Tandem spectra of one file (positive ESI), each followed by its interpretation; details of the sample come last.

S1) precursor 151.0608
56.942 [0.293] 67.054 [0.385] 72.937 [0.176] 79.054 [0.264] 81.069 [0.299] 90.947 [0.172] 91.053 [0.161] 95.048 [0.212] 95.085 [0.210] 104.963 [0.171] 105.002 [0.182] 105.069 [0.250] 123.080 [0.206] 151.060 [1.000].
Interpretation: Ion formula probably C6H7N4O+. RT = 0.2 min

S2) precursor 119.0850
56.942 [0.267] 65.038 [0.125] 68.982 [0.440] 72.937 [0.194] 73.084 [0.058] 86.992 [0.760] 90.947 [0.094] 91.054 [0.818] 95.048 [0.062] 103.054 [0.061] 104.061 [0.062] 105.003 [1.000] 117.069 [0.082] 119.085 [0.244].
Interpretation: Ion formula C9H11+; adduct and structure open. Possibly formed in the source. Some main peaks are unassigned, so the spectrum may be mixed. RT = 0.2 min

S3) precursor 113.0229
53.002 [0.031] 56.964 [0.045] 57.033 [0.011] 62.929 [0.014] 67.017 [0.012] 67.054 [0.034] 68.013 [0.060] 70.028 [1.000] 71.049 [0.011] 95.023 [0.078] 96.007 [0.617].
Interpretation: Ion formula probably C5H5O3+. Some main peaks are unassigned, so the spectrum may be mixed. RT = 0.2 min

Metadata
Acquired on: Orbitrap Fusion Lumos
Study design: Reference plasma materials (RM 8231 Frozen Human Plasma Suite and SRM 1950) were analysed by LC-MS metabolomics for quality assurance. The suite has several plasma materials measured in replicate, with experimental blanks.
This injection: method: C18 HSS T3, positive mode; run type: blank
Study: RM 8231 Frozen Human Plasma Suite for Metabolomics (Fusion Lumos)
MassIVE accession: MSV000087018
